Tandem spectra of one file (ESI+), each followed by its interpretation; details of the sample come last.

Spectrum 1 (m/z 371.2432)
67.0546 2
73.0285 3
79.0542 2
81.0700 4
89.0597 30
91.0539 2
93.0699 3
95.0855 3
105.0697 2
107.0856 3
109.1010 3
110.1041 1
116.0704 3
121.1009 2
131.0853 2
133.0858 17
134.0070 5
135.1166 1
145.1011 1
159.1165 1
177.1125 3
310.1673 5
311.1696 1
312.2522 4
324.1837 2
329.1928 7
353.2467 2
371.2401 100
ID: Formula candidates: C20H35O6+, score 0.09. Low-mass fragments fit 131.0853 C10H11+, 121.1009 C9H13+, 116.0704 C5H10NO2+, 109.1010 C8H13+, 107.0856 C8H11+, 105.0697 C8H9+, 95.0855 C7H11+, 93.0699 C7H9+, 91.0539 C7H7+, 89.0597 C4H9O2+, 81.0700 C6H9+, 79.0542 C6H7+, 73.0285 C3H5O2+, 67.0546 C5H7+. Possible markers: 89.0597 (polyethylene glycol unit). Retention time: 283 s.

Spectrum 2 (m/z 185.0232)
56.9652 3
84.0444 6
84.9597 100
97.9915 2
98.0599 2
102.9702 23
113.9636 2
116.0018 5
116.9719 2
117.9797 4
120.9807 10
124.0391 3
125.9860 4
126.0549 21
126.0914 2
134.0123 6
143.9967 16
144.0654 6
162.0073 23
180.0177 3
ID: Probably not a sample metabolite as such: calcium adduct ion, CaC5H9N2O3+. (p = 0.68). Retention time: 283 s.

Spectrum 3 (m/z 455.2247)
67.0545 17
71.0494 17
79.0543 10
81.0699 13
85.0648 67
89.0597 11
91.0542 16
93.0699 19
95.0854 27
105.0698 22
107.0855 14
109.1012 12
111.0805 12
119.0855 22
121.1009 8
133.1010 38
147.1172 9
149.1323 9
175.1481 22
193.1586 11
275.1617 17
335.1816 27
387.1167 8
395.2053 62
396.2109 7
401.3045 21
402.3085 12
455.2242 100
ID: Ion C21H36NaO9+, likely [M+Na]+ of C21H36O9; structure open. (p = 0.77). Retention time: 283 s.
Peak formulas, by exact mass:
  m/z 67.0545 C5H7+
  m/z 71.0494 C4H7O+
  m/z 79.0543 C6H7+
  m/z 81.0699 C6H9+
  m/z 85.0648 C5H9O+
  m/z 89.0597 C4H9O2+
  m/z 91.0542 C7H7+
  m/z 93.0699 C7H9+
  m/z 95.0854 C7H11+
  m/z 105.0698 C8H9+
  m/z 107.0855 C8H11+
  m/z 109.1012 C8H13+
  m/z 111.0805 C7H11O+
  m/z 119.0855 C9H11+
  m/z 121.1009 C9H13+
  m/z 147.1172 C11H15+
  m/z 149.1323 C11H17+
  m/z 175.1481 C13H19+
  m/z 193.1586 C13H21O+
  m/z 275.1617 C15H24NaO3+
  m/z 335.1816 C17H28NaO5+
  m/z 455.2242 C21H36NaO9+ precursor

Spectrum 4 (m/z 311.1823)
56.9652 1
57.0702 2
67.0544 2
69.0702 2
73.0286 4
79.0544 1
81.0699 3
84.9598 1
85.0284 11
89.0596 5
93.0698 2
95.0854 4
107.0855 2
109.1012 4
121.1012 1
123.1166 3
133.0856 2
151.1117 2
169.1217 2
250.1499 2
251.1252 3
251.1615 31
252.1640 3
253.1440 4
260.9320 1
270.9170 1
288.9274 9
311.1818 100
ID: Ion C15H28NaO5+, likely [M+Na]+ of C15H28O5; structure open. (p = 0.85). Retention time: 284 s.
Peak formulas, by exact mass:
  m/z 57.0702 C4H9+
  m/z 67.0544 C5H7+
  m/z 69.0702 C5H9+
  m/z 73.0286 C3H5O2+
  m/z 81.0699 C6H9+
  m/z 85.0284 C4H5O2+
  m/z 89.0596 C4H9O2+
  m/z 93.0698 C7H9+
  m/z 95.0854 C7H11+
  m/z 107.0855 C8H11+
  m/z 109.1012 C8H13+
  m/z 123.1166 C9H15+
  m/z 151.1117 C10H15O+
  m/z 169.1217 C10H17O2+
  m/z 251.1252 C12H20NaO4+ (loss of C3H8O)
  m/z 251.1615 C13H24NaO3+ (loss of C2H4O2)
  m/z 311.1818 C15H28NaO5+ precursor

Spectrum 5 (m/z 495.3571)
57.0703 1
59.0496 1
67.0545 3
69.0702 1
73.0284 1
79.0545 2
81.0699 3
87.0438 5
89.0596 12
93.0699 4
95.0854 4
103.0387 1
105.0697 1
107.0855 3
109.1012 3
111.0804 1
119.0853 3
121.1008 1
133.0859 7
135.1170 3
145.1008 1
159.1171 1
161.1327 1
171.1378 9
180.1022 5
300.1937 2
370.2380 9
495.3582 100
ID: Ion formula probably C31H47N2O3+. This ion alone may not settle the call. (p = 0.56). Retention time: 284 s.
Peak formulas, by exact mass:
  m/z 57.0703 C4H9+
  m/z 59.0496 C3H7O+
  m/z 67.0545 C5H7+
  m/z 69.0702 C5H9+
  m/z 73.0284 C3H5O2+
  m/z 79.0545 C6H7+
  m/z 81.0699 C6H9+
  m/z 87.0438 C4H7O2+
  m/z 93.0699 C7H9+
  m/z 95.0854 C7H11+
  m/z 103.0387 C4H7O3+
  m/z 105.0697 C8H9+
  m/z 107.0855 C8H11+
  m/z 109.1012 C8H13+
  m/z 111.0804 C7H11O+
  m/z 119.0853 C9H11+
  m/z 121.1008 C9H13+
  m/z 135.1170 C10H15+
  m/z 145.1008 C11H13+
  m/z 159.1171 C12H15+
  m/z 161.1327 C12H17+
  m/z 171.1378 C10H19O2+
  m/z 180.1022 C10H14NO2+
  m/z 370.2380 C23H32NO3+
  m/z 495.3582 C31H47N2O3+ precursor

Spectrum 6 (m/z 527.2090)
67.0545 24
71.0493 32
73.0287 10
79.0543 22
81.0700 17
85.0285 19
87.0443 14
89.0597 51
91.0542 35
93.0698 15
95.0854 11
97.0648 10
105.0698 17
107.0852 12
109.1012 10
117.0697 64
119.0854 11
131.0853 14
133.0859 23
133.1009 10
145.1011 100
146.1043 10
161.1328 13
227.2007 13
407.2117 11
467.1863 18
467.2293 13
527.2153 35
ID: Formula candidates: C23H36NaO12+, score 0.44; C29H35O7S+, score 0.35; C20H35N2O14+, score 0.13. Low-mass fragments fit 161.1328 C12H17+, 145.1011 C11H13+, 131.0853 C10H11+, 119.0854 C9H11+, 117.0697 C9H9+, 109.1012 C8H13+, 107.0852 C8H11+, 105.0698 C8H9+, 97.0648 C6H9O+, 95.0854 C7H11+, 93.0698 C7H9+, 91.0542 C7H7+, 89.0597 C4H9O2+, 87.0443 C4H7O2+, 85.0285 C4H5O2+, 81.0700 C6H9+, 79.0543 C6H7+, 73.0287 C3H5O2+, 71.0493 C4H7O+, 67.0545 C5H7+. Possible markers: 91.0542 (benzyl or tropylium), 89.0597 (polyethylene glycol unit). Retention time: 285 s.

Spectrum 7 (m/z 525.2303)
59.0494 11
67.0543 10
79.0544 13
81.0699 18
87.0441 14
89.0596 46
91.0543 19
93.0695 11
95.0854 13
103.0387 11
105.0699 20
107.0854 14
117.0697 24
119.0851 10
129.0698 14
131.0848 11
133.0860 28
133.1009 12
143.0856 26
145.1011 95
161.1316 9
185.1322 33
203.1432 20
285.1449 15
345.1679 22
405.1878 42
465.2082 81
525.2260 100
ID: Formula candidates: C24H38NaO11+, score 0.34; C21H37N2O13+, score 0.11. Precursor loses C2H4O2 to 465.2082, C6H12O6 to 345.1679. Low-mass fragments fit 145.1011 C11H13+, 143.0856 C11H11+, 131.0848 C10H11+, 129.0698 C10H9+, 119.0851 C9H11+, 117.0697 C9H9+, 107.0854 C8H11+, 105.0699 C8H9+, 103.0387 C4H7O3+, 95.0854 C7H11+, 93.0695 C7H9+, 91.0543 C7H7+, 89.0596 C4H9O2+, 87.0441 C4H7O2+, 81.0699 C6H9+, 79.0544 C6H7+, 67.0543 C5H7+, 59.0494 C3H7O+. Possible markers: 91.0543 (benzyl or tropylium), 89.0596 (polyethylene glycol unit). Retention time: 285 s.

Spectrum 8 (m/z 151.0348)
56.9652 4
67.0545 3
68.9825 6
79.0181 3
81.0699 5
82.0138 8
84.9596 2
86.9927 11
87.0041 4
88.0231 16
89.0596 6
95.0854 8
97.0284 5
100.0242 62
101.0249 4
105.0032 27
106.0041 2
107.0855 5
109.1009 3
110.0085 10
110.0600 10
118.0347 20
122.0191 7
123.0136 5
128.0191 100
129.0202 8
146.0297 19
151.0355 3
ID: Probably not a sample metabolite as such: magnesium adduct ion, MgC5H7N2O2+. A better scan would help confirm this. (p = 0.77). Retention time: 286 s.

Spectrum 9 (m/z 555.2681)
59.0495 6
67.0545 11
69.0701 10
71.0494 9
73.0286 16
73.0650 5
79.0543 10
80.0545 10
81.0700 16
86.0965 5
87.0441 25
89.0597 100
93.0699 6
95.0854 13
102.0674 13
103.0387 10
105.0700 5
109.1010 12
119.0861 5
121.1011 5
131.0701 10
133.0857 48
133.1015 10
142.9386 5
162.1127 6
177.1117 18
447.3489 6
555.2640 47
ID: Formula candidates: C30H39N2O8+, score 0.11. Low-mass fragments fit 162.1127 C7H16NO3+, 131.0701 C6H11O3+, 121.1011 C9H13+, 109.1010 C8H13+, 103.0387 C4H7O3+, 95.0854 C7H11+, 93.0699 C7H9+, 89.0597 C4H9O2+, 87.0441 C4H7O2+, 86.0965 C5H12N+, 81.0700 C6H9+, 79.0543 C6H7+, 73.0650 C4H9O+, 73.0286 C3H5O2+, 71.0494 C4H7O+, 69.0701 C5H9+, 67.0545 C5H7+, 59.0495 C3H7O+. Possible markers: 89.0597 (polyethylene glycol unit). Retention time: 286 s.

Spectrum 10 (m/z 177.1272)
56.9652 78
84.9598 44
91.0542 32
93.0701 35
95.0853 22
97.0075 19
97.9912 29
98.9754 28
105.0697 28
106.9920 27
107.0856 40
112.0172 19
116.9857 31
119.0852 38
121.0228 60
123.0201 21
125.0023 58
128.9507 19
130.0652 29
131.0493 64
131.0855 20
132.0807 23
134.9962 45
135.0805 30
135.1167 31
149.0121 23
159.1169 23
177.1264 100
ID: Ion formula C12H17O+; adduct and structure open. Much of the strong signal is not assigned to this ion. Retention time: 287 s.

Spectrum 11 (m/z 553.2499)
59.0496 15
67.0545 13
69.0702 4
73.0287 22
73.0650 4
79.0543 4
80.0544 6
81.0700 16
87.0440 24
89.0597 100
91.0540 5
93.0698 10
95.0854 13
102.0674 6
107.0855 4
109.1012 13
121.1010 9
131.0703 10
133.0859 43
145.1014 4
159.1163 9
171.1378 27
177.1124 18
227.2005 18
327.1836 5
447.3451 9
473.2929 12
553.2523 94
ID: Formula candidates: C24H41O14+, score 0.51. The first would be C24H40O14 as [M+H]+. Under C24H41O14+: peaks explained: 227.2005 C14H27O2+, 177.1124 C8H17O4+, 171.1378 C10H19O2+, 159.1163 C12H15+, 145.1014 C11H13+, 131.0703 C6H11O3+, 121.1010 C9H13+, 109.1012 C8H13+, 107.0855 C8H11+, 95.0854 C7H11+, 93.0698 C7H9+, 91.0540 C7H7+, 89.0597 C4H9O2+, 87.0440 C4H7O2+, 81.0700 C6H9+, 79.0543 C6H7+, 73.0650 C4H9O+, 73.0287 C3H5O2+, 69.0702 C5H9+, 67.0545 C5H7+, 59.0496 C3H7O+. Retention time: 287 s.

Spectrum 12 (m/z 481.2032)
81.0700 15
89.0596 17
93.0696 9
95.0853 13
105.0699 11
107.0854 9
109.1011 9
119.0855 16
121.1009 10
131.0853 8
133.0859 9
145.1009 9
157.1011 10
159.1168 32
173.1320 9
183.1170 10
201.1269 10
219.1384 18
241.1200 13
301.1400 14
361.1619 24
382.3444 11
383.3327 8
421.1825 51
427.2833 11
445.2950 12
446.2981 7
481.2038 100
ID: Ion C22H34NaO10+, likely [M+Na]+ of C22H34O10; structure open. (p = 0.82). Retention time: 288 s.
Peak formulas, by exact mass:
  m/z 81.0700 C6H9+
  m/z 89.0596 C4H9O2+
  m/z 93.0696 C7H9+
  m/z 95.0853 C7H11+
  m/z 105.0699 C8H9+
  m/z 107.0854 C8H11+
  m/z 109.1011 C8H13+
  m/z 119.0855 C9H11+
  m/z 121.1009 C9H13+
  m/z 131.0853 C10H11+
  m/z 145.1009 C11H13+
  m/z 157.1011 C12H13+
  m/z 159.1168 C12H15+
  m/z 173.1320 C13H17+
  m/z 183.1170 C14H15+
  m/z 201.1269 C14H17O+
  m/z 219.1384 C14H19O2+
  m/z 241.1200 C14H18NaO2+
  m/z 301.1400 C16H22NaO4+
  m/z 361.1619 C18H26NaO6+
  m/z 421.1825 C20H30NaO8+ (loss of C2H4O2)
  m/z 481.2038 C22H34NaO10+ precursor

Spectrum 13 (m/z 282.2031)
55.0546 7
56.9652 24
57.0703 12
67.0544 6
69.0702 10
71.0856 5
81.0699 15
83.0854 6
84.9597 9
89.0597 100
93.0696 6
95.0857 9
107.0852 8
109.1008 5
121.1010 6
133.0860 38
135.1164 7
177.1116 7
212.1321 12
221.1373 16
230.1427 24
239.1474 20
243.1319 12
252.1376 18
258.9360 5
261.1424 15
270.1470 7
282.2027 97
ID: Low-mass fragments fit 89.0597 C4H9O2+, 83.0854 C6H11+, 81.0699 C6H9+, 71.0856 C5H11+, 69.0702 C5H9+, 67.0544 C5H7+, 57.0703 C4H9+, 55.0546 C4H7+. Possible markers: 89.0597 (polyethylene glycol unit). Retention time: 288 s.

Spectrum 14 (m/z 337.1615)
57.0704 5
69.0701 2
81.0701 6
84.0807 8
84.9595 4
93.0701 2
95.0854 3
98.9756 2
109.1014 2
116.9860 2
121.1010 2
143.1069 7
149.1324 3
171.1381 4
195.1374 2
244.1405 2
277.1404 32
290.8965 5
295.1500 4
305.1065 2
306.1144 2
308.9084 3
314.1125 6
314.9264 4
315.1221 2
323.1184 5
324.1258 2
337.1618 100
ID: Precursor loses C2H4O2 to 277.1404. Low-mass fragments fit 171.1381 C10H19O2+, 149.1324 C11H17+, 143.1069 C8H15O2+, 121.1010 C9H13+, 109.1014 C8H13+, 95.0854 C7H11+, 93.0701 C7H9+, 84.0807 C5H10N+, 81.0701 C6H9+, 69.0701 C5H9+, 57.0704 C4H9+. Possible markers: 84.0807 (lysine or pipecolate immonium). Retention time: 288 s.

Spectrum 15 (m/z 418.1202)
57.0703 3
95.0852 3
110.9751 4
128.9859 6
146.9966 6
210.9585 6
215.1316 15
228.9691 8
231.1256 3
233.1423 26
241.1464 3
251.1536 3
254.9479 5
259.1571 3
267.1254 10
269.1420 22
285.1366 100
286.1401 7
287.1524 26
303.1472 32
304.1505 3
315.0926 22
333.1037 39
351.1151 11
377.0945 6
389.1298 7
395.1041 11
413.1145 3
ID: Likely metal adduct ion. (p = 0.57). Retention time: 288 s.

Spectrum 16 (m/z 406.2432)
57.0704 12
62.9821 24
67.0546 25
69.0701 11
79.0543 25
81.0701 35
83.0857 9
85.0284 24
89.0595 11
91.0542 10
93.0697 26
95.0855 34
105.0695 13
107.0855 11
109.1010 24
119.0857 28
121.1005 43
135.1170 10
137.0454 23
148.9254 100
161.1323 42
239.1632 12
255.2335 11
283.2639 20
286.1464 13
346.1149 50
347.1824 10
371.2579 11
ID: Ion C19H36NO8+, likely [M+NH4]+ of C19H32O8; structure open. A better scan would help confirm this. (p = 0.92). Retention time: 288 s.
Peak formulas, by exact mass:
  m/z 57.0704 C4H9+
  m/z 67.0546 C5H7+
  m/z 69.0701 C5H9+
  m/z 79.0543 C6H7+
  m/z 81.0701 C6H9+
  m/z 83.0857 C6H11+
  m/z 85.0284 C4H5O2+
  m/z 89.0595 C4H9O2+
  m/z 91.0542 C7H7+
  m/z 93.0697 C7H9+
  m/z 95.0855 C7H11+
  m/z 105.0695 C8H9+
  m/z 107.0855 C8H11+
  m/z 109.1010 C8H13+
  m/z 119.0857 C9H11+
  m/z 121.1005 C9H13+
  m/z 135.1170 C10H15+
  m/z 161.1323 C12H17+
  m/z 239.1632 C14H23O3+

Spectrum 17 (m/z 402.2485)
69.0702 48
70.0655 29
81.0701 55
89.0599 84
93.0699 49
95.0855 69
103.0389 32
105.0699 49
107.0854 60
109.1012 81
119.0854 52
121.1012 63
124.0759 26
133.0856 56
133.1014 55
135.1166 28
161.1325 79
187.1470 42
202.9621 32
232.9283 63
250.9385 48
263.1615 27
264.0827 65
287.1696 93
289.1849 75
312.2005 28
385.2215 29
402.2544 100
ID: Precursor loses NH3 to 385.2215. Low-mass fragments fit 161.1325 C12H17+, 135.1166 C10H15+, 124.0759 C7H10NO+, 121.1012 C9H13+, 119.0854 C9H11+, 109.1012 C8H13+, 107.0854 C8H11+, 105.0699 C8H9+, 103.0389 C4H7O3+, 95.0855 C7H11+, 93.0699 C7H9+, 89.0599 C4H9O2+, 81.0701 C6H9+, 70.0655 C4H8N+, 69.0702 C5H9+. Possible markers: 89.0599 (polyethylene glycol unit), 70.0655 (proline immonium). Retention time: 289 s.

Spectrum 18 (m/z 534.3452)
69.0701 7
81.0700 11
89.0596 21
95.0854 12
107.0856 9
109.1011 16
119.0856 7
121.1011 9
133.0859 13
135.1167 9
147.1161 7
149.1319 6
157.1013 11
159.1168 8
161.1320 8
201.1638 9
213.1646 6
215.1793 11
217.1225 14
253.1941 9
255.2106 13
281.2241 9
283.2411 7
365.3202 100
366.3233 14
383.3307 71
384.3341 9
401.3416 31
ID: Ion formula C27H52NO7S+; adduct and structure open. A better scan would help confirm this. Retention time: 289 s.

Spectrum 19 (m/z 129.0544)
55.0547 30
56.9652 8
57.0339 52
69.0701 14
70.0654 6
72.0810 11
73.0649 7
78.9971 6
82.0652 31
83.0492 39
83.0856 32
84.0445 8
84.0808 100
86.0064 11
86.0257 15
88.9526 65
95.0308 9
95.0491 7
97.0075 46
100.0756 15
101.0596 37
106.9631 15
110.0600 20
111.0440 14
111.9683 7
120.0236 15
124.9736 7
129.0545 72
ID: Precursor loses H2O to 111.0440, CO to 101.0596, CH2O2 to 83.0492, C2H2O3 to 55.0547. Low-mass fragments fit 111.0440 C6H7O2+, 101.0596 C5H9O2+, 95.0491 C6H7O+, 84.0445 C4H6NO+, 83.0492 C5H7O+, 73.0649 C4H9O+, 69.0701 C5H9+, 57.0339 C3H5O+, 55.0547 C4H7+. Retention time: 290 s.

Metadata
Source: Homo sapiens
Acquired on: Q Exactive
Study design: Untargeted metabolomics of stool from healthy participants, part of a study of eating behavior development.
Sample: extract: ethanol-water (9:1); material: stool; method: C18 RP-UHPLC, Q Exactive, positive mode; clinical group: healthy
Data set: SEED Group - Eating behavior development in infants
Tags: Metabolomics
Repository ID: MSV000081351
